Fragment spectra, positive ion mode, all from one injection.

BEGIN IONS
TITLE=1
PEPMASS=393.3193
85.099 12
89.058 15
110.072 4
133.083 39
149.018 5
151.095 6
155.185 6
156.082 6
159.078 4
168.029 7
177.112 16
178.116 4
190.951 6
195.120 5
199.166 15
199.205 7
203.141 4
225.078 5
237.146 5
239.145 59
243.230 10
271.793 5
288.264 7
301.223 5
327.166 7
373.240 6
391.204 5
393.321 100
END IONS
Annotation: The ion is C21H45O6+. This scan alone may not settle the call. Much of the strong signal is not assigned to this ion. RT = 5.7 min

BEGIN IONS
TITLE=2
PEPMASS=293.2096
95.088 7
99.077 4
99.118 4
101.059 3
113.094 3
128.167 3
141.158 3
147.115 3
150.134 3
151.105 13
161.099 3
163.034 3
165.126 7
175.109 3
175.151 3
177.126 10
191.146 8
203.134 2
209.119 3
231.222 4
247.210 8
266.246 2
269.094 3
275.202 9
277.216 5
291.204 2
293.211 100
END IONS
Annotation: Tentative composition C18H29O3+. RT = 5.7 min

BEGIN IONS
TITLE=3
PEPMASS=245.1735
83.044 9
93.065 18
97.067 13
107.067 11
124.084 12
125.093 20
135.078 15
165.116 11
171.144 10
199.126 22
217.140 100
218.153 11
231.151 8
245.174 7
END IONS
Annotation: Tentative composition C13H25O4+. Much of the strong signal is not assigned to this ion. RT = 5.7 min

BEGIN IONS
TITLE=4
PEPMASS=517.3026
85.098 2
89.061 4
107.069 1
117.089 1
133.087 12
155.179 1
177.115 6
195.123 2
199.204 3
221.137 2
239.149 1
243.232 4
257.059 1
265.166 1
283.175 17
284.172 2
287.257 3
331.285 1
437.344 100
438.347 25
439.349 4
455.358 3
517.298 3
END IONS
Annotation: Likely formula C23H48O10S ([M+H]+, ion C23H49O10S+). Class: Organic sulfuric acids and derivatives. RT = 5.7 min.
Peak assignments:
- 89.061 C4H9O2+
- 243.232 C15H31O2+
- 283.175 C12H27O7+
- 437.344 C23H49O7+ loss of SO3
- 517.298 C23H49O10S+ (precursor)
Ranked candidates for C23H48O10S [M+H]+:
- CCCCCCCCCCCOCCOCCOCCOCCOCCOCCOS(=O)(=O)O (in silico) (0.18)
- none of these (0.82)

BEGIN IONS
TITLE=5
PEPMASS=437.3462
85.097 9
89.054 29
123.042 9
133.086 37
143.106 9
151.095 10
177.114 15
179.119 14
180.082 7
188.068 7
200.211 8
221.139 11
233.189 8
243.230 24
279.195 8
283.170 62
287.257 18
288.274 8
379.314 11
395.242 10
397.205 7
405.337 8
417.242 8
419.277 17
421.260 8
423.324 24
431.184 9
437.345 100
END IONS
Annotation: Tentative composition C23H49O7+. RT = 5.7 min

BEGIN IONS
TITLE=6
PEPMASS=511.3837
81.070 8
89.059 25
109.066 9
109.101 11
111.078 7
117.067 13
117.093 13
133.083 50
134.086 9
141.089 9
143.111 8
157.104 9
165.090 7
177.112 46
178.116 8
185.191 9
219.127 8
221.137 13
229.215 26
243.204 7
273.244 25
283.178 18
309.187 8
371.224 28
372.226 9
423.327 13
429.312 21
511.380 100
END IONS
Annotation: Tentative composition C26H55O9+. RT = 5.8 min

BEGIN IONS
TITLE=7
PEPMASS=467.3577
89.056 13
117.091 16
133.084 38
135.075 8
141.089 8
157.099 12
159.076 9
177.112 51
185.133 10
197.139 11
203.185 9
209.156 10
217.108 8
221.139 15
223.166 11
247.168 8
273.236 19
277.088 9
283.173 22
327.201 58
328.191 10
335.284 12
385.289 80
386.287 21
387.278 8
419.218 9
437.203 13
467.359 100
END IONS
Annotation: Tentative composition C24H51O8+. RT = 5.8 min

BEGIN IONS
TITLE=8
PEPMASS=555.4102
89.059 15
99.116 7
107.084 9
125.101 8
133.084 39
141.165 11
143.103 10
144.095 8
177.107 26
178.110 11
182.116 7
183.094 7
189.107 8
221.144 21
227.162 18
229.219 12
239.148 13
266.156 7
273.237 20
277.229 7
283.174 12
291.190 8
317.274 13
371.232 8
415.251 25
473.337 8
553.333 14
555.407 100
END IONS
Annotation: Tentative composition C28H59O10+. This scan alone may not settle the call. RT = 5.8 min

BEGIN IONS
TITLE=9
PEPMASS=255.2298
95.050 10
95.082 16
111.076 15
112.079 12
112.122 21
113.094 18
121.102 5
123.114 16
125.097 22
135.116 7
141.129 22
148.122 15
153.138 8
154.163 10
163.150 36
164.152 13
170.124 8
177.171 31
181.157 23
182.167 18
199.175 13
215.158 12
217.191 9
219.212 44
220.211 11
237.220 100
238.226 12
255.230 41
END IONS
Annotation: Likely formula C16H30O2 ([M+H]+, ion C16H31O2+). RT = 5.8 min

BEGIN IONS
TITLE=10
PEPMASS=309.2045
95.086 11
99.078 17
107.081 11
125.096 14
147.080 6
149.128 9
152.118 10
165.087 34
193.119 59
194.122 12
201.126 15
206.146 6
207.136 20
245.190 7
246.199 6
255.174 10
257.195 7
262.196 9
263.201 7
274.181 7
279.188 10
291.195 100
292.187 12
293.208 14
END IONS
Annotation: Likely formula C18H28O4 ([M+H]+, ion C18H29O4+). Much of the strong signal is not assigned to this ion. RT = 5.8 min

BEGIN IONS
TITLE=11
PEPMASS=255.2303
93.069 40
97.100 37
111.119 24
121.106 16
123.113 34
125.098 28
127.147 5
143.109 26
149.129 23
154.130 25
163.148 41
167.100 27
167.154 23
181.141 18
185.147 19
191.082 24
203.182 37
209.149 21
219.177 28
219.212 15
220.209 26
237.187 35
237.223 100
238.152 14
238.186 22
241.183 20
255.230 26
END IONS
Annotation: Tentative composition C16H31O2+. Much of the strong signal is not assigned to this ion. RT = 5.8 min

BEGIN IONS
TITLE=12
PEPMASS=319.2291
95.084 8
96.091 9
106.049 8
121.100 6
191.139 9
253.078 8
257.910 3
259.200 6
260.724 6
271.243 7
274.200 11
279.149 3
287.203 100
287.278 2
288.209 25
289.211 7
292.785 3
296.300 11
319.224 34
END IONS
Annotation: Tentative composition C20H31O3+. This scan alone may not settle the call. RT = 5.8 min

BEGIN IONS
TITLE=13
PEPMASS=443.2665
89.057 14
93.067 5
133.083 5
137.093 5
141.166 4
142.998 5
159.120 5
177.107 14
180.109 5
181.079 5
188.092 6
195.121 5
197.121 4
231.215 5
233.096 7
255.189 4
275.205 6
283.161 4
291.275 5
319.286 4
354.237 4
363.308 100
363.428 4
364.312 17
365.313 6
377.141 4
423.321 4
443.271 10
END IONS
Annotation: Tentative composition C20H43O8S+. RT = 5.9 min.
Peak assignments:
- 142.998 C5H3O5+
- 159.120 C9H19S+
- 231.215 C14H31S+
- 275.205 C15H31O2S+
- 363.308 C20H43O5+ loss of SO3
- 443.271 C20H43O8S+ (precursor)
Ranked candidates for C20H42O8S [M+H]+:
- CCCCCCCCCCCCOCCOCCOCCOCCOS(=O)(=O)O (0.38)
- CCCCCCCCCCOCCOCCOCCOCCCCOS(=O)(=O)O (0.10)
- CCCCCCCCCCOCCOCCOCCOCC(CC)OS(=O)(=O)O (0.04)
- none of these (0.48)

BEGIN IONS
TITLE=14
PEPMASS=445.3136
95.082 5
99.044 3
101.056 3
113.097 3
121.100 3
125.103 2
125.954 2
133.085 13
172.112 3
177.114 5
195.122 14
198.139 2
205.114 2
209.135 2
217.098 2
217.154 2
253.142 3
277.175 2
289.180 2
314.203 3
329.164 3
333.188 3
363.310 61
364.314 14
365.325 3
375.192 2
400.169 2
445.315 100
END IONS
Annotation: Tentative composition C22H46NaO7+. This ion alone may not settle the call. RT = 5.9 min.
Peak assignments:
- 99.044 C5H7O2+
- 113.097 C7H13O+
- 133.085 C6H13O3+
- 195.122 C8H19O5+
- 333.188 C14H30NaO7+
- 363.310 C20H43O5+ loss of C2H3NaO2
- 445.315 C22H46NaO7+ (precursor)

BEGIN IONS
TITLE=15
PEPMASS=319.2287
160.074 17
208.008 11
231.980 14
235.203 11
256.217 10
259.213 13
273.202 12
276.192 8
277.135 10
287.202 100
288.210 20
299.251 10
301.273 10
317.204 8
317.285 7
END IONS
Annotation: Likely formula C20H30O3 ([M+H]+, ion C20H31O3+). This scan alone may not settle the call. RT = 5.9 min.
Peak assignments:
- 287.202 C19H27O2+ loss of CH4O
Ranked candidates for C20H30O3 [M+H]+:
- ethyl 8-(4-tert-butylphenyl)-8-oxooctanoate, CCOC(=O)CCCCCCC(=O)c1ccc(C(C)(C)C)cc1 (0.11)
- ethyl 7-oxo-7-(4-pentylphenyl)heptanoate, CCCCCc1ccc(C(=O)CCCCCC(=O)OCC)cc1 (0.07)
- none of these (0.82)

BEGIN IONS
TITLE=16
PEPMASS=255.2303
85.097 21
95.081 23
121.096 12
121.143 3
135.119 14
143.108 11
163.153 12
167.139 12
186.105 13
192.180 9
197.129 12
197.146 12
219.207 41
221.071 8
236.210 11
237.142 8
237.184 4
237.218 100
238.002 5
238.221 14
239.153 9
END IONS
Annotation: Likely formula C16H30O2 ([M+H]+, ion C16H31O2+). RT = 5.9 min

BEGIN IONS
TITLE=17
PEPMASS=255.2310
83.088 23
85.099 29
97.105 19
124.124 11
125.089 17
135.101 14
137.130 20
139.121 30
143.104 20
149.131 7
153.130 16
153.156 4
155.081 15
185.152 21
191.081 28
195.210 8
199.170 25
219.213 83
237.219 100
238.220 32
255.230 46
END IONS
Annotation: Likely formula C16H30O2 ([M+H]+, ion C16H31O2+). RT = 5.9 min

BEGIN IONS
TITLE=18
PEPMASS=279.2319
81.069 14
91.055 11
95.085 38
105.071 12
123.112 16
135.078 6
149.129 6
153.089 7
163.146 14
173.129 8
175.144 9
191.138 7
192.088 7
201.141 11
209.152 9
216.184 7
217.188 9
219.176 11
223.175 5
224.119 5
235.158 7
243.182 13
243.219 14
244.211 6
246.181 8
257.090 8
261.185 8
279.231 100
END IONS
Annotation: Tentative composition C18H31O2+. RT = 5.9 min

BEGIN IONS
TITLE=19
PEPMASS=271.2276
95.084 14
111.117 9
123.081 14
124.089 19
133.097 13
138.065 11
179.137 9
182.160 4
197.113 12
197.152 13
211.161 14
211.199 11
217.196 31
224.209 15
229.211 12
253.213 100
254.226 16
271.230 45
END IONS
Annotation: The ion is C16H31O3+. This scan alone may not settle the call. RT = 5.9 min

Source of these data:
Organism or sample type: Homo sapiens
Instrument: maXis
Study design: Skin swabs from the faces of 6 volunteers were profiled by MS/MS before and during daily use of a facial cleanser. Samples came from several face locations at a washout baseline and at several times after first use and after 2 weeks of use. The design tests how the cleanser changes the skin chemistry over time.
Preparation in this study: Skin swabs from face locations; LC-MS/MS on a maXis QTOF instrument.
Material: facial skin swab
Treatment: Colgate facial cleanser
Time: day 1, 0 hours after first use
Title: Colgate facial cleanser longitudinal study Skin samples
Keywords: Facial cleanser, skin, temporal
